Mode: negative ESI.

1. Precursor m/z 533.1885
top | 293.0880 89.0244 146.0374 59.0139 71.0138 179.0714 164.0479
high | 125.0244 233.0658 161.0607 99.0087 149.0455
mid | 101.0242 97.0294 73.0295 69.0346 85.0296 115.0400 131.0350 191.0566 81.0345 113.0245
Likely formula C22H32O12 ([M+HCOO]-, ion C23H33O14-). Estimated probability 0.90. CE 27.5.
Peak assignments: 59.0139 C2H3O2- | 69.0346 C4H5O- | 71.0138 C3H3O2- | 73.0295 C3H5O2- | 81.0345 C5H5O- | 85.0296 C4H5O2- | 89.0244 C3H5O3- | 97.0294 C5H5O2- | 99.0087 C4H3O3- | 101.0242 C4H5O3- | 113.0245 C5H5O3- | 115.0400 C5H7O3- | 125.0244 C6H5O3- | 131.0350 C5H7O4- | 146.0374 C9H6O2-• | 149.0455 C5H9O5- | 161.0607 C10H9O2- | 164.0479 C9H8O3-• | 179.0714 C10H11O3- | 191.0566 C7H11O6- | 233.0658 C9H13O7- | 293.0880 C11H17O9-

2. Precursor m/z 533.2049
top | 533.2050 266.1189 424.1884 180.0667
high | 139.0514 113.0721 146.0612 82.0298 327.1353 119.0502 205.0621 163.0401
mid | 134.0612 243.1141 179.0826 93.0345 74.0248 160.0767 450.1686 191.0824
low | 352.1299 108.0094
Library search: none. No formula scored well. Small ions: 139.0514 C6H7N2O2-, 113.0721 C5H9N2O-, 93.0345 C6H5O-, 82.0298 C4H4NO-, 74.0248 C2H4NO2-. CE 27.5.

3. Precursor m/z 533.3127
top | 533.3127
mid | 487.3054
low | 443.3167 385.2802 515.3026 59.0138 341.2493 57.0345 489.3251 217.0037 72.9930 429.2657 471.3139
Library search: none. Candidate ion formulas, none certain: C31H41N4O4-, score 0.77. Assuming C31H41N4O4-: main product ions: 515.3026 C31H39N4O3-, 487.3054 C30H39N4O2-, 471.3139 C30H39N4O-, 443.3167 C29H39N4-, 429.2657 C27H33N4O-, 341.2493 C23H33O2-, 72.9930 C2HO3-, 59.0138 C2H3O2-, 57.0345 C3H5O-. Neutral losses: H2O to 515.3026, CH2O2 to 487.3054. CE 27.5.

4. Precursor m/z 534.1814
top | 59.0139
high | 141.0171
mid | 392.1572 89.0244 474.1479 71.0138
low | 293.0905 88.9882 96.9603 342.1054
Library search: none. No formula scored well. Small ions: 89.0244 C3H5O3-, 59.0139 C2H3O2-. CE 27.5.

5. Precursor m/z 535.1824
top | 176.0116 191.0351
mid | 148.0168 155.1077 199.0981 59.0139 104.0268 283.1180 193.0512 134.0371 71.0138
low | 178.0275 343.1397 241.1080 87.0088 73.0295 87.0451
Likely formula C26H32O12 ([M-H]-, ion C26H31O12-). Estimated probability 0.80. CE 27.5.
Peak assignments: 59.0139 C2H3O2- | 71.0138 C3H3O2- | 155.1077 C9H15O2- | 191.0351 C10H7O4- | 193.0512 C10H9O4- | 199.0981 C10H15O4- | 283.1180 C14H19O6-

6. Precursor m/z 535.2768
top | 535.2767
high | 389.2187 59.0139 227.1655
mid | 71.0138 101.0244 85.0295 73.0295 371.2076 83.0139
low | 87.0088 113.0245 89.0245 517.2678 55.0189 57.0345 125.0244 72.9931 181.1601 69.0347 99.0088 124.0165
Tentative composition C25H43O12-. Estimated probability 0.59. CE 27.5.
Peak assignments: 55.0189 C3H3O- | 57.0345 C3H5O- | 59.0139 C2H3O2- | 69.0347 C4H5O- | 71.0138 C3H3O2- | 72.9931 C2HO3- | 73.0295 C3H5O2- | 83.0139 C4H3O2- | 85.0295 C4H5O2- | 87.0088 C3H3O3- | 89.0245 C3H5O3- | 99.0088 C4H3O3- | 101.0244 C4H5O3- | 113.0245 C5H5O3- | 125.0244 C6H5O3- | 181.1601 C12H21O- | 227.1655 C13H23O3- | 371.2076 C19H31O7- | 389.2187 C19H33O8- | 535.2767 C25H43O12- precursor

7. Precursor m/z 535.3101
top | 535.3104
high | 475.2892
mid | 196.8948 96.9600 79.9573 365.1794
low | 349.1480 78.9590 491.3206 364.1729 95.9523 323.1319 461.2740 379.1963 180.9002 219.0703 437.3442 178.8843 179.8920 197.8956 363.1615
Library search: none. No formula scored well. Neutral losses: CO2 to 491.3206, C2H4O2 to 475.2892. CE 27.5.

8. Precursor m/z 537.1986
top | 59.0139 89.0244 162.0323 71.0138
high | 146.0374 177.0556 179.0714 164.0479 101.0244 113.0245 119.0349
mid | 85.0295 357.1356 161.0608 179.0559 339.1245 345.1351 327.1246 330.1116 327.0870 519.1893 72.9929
Tentatively COc1cc(C(O)C(COC2OC(CO)C(O)C(O)C2O)Oc2ccc(C=CCO)cc2OC)ccc1O or a related isomer (C26H34O12, [M-H]-). Estimated probability 0.51. CE 27.5.
Peak assignments: 59.0139 C2H3O2- | 71.0138 C3H3O2- | 72.9929 C2HO3- | 85.0295 C4H5O2- | 89.0244 C3H5O3- | 101.0244 C4H5O3- | 113.0245 C5H5O3- | 119.0349 C4H7O4- | 146.0374 C9H6O2-• | 161.0608 C10H9O2- | 162.0323 C9H6O3-• | 164.0479 C9H8O3-• | 177.0556 C10H9O3- | 179.0559 C6H11O6- | 179.0714 C10H11O3- | 327.0870 C18H15O6- | 345.1351 C19H21O6-

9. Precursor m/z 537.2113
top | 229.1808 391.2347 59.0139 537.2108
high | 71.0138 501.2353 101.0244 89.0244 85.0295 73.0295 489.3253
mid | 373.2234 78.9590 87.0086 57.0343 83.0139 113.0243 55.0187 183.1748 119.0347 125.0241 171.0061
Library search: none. No formula scored well. Neutral losses: HCl to 501.2353. Small ions: 113.0243 C5H5O3-, 101.0244 C4H5O3-, 89.0244 C3H5O3-, 87.0086 C3H3O3-, 85.0295 C4H5O2-, 83.0139 C4H3O2-, 73.0295 C3H5O2-, 71.0138 C3H3O2-, 59.0139 C2H3O2-, 57.0343 C3H5O-, 55.0187 C3H3O-. Often a marker: 89.0244 (lactate); isomers are possible. CE 27.5.

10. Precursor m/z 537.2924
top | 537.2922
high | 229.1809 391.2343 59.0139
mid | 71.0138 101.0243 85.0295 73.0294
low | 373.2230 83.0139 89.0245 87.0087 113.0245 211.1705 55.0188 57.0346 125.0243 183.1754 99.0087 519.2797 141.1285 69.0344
Tentative composition C25H45O12-. Estimated probability 0.61. CE 27.5.
Peak assignments: 55.0188 C3H3O- | 57.0346 C3H5O- | 59.0139 C2H3O2- | 69.0344 C4H5O- | 71.0138 C3H3O2- | 73.0294 C3H5O2- | 83.0139 C4H3O2- | 85.0295 C4H5O2- | 87.0087 C3H3O3- | 89.0245 C3H5O3- | 99.0087 C4H3O3- | 101.0243 C4H5O3- | 113.0245 C5H5O3- | 125.0243 C6H5O3- | 141.1285 C9H17O- | 183.1754 C12H23O- | 211.1705 C13H23O2- | 229.1809 C13H25O3- | 373.2230 C19H33O7- | 391.2343 C19H35O8- | 519.2797 C25H43O11- | 537.2922 C25H45O12- precursor
Structure candidates for C25H46O12 [M-H]-, most likely first: 0.07 CC(CCC1C(C)CC(OC2OC(CO)C(O)C(O)C2O)CC1(C)C)OC1OC(CO)C(O)C(O)C1O | 0.03 CC(CCC1(O)C(C)CC(O)CC1(C)C)OC1OC(CO)C(O)C(O)C1OC1OC(C)C(O)C(O)C1O | 0.90 something else

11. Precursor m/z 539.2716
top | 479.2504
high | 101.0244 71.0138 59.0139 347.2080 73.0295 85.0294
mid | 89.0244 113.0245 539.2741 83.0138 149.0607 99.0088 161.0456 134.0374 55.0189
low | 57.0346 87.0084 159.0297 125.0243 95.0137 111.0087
Tentative composition C24H43O13-. Estimated probability 0.62. CE 27.5.
Peak assignments: 55.0189 C3H3O- | 59.0139 C2H3O2- | 71.0138 C3H3O2- | 73.0295 C3H5O2- | 83.0138 C4H3O2- | 85.0294 C4H5O2- | 89.0244 C3H5O3- | 99.0088 C4H3O3- | 101.0244 C4H5O3- | 113.0245 C5H5O3- | 149.0607 C9H9O2- | 161.0456 C6H9O5- | 347.2080 C17H31O7- | 479.2504 C22H39O11- | 539.2741 C24H43O13- precursor

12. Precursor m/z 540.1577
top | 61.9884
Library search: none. No formula scored well. CE 27.5.

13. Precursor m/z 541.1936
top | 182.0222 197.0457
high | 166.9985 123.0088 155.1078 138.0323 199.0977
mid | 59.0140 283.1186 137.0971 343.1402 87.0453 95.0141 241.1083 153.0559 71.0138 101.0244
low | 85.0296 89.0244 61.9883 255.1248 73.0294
Tentative composition C25H33O13-. Class: Tannins. Estimated probability 0.81. CE 27.5.
Peak assignments: 59.0140 C2H3O2- | 71.0138 C3H3O2- | 87.0453 C4H7O2- | 95.0141 C5H3O2- | 101.0244 C4H5O3- | 137.0971 C9H13O- | 138.0323 C7H6O3-• | 153.0559 C8H9O3- | 155.1078 C9H15O2- | 182.0222 C8H6O5-• | 197.0457 C9H9O5- | 199.0977 C10H15O4- | 241.1083 C12H17O5- | 283.1186 C14H19O6- | 343.1402 C16H23O8-

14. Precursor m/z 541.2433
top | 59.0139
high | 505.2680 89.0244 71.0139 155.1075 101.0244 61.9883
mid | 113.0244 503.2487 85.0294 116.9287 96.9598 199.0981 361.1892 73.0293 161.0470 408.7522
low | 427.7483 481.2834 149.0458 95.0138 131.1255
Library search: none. No formula scored well. Small ions: 155.1075 C9H15O2-, 113.0244 C5H5O3-, 101.0244 C4H5O3-, 89.0244 C3H5O3-, 85.0294 C4H5O2-, 71.0139 C3H3O2-, 59.0139 C2H3O2-. Often a marker: 89.0244 (lactate); isomers are possible. CE 27.5.

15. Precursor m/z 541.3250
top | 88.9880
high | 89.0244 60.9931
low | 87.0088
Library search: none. Candidate ion formulas, none certain: C26H45N4O8-, score 0.21. Small ions: 89.0244 C3H5O3-. Often a marker: 89.0244 (lactate); isomers are possible. CE 27.5.

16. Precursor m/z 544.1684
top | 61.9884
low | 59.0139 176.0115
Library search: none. No formula scored well. CE 27.5.

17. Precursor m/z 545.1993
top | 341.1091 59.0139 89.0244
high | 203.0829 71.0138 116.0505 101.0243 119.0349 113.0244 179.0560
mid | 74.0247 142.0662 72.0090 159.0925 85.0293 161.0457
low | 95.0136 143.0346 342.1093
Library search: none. Candidate ion formulas, none certain: C23H33N2O13-, score 0.44; C24H37N2O8S2-, score 0.13. Small ions: 159.0925 C10H11N2-, 142.0662 C10H8N-, 119.0349 C4H7O4-, 116.0505 C8H6N-, 113.0244 C5H5O3-, 101.0243 C4H5O3-, 89.0244 C3H5O3-, 85.0293 C4H5O2-, 74.0247 C2H4NO2-, 72.0090 C2H2NO2-, 71.0138 C3H3O2-, 59.0139 C2H3O2-. Often a marker: 113.0244 (hexuronic acid or hexose fragment), 89.0244 (lactate); isomers are possible. CE 27.5.

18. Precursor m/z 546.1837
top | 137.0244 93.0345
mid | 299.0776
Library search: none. Candidate ion formulas, none certain: C23H32NO14-, score 0.67. Assuming C23H32NO14-: assigned ions: 299.0776 C13H15O8-, 137.0244 C7H5O3-, 93.0345 C6H5O-. CE 27.5.

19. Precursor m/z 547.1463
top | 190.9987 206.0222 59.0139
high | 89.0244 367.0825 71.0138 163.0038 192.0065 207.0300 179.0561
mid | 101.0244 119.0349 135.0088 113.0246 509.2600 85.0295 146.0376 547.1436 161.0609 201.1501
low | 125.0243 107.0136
Likely formula C26H28O13 ([M-H]-, ion C26H27O13-). Estimated probability 0.79. CE 27.5.
Peak assignments: 59.0139 C2H3O2- | 71.0138 C3H3O2- | 85.0295 C4H5O2- | 89.0244 C3H5O3- | 101.0244 C4H5O3- | 113.0246 C5H5O3- | 119.0349 C4H7O4- | 161.0609 C10H9O2- | 179.0561 C6H11O6- | 206.0222 C10H6O5-• | 207.0300 C10H7O5- | 367.0825 C20H15O7- | 547.1436 C26H27O13- precursor

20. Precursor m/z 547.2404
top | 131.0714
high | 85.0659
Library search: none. Candidate ion formulas, none certain: C26H35N4O9-, score 0.29. Small ions: 131.0714 C6H11O3-, 85.0659 C5H9O-. CE 27.5.

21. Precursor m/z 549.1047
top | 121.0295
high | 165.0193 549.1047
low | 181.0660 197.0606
Tentatively O=C(O)c1ccc(C(=O)OCCOC(=O)c2ccc(C(=O)OCCOC(=O)c3ccc(C(=O)O)cc3)cc2)cc1 or a related isomer (C28H22O12, [M-H]-). Estimated probability 0.50. CE 27.5.
Peak assignments: 121.0295 C7H5O2- | 165.0193 C8H5O4- | 549.1047 C28H21O12- precursor
Structure candidates for C28H22O12 [M-H]-, most likely first: 0.38 O=C(O)c1ccc(C(=O)OCCOC(=O)c2ccc(C(=O)OCCOC(=O)c3ccc(C(=O)O)cc3)cc2)cc1 | 0.62 something else

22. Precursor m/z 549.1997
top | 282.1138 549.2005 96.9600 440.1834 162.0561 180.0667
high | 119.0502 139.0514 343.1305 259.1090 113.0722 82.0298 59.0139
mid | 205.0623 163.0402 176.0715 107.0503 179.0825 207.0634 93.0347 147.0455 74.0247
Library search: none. No formula scored well. Small ions: 139.0514 C6H7N2O2-, 113.0722 C5H9N2O-, 107.0503 C7H7O-, 93.0347 C6H5O-, 82.0298 C4H4NO-, 74.0247 C2H4NO2-, 59.0139 C2H3O2-. CE 27.5.

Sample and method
Organism listed for the study: Manihot esculenta
MS platform: Q Exactive
Study: Reference metabolome of Manihot esculenta, several tissues, redundant spectra removed
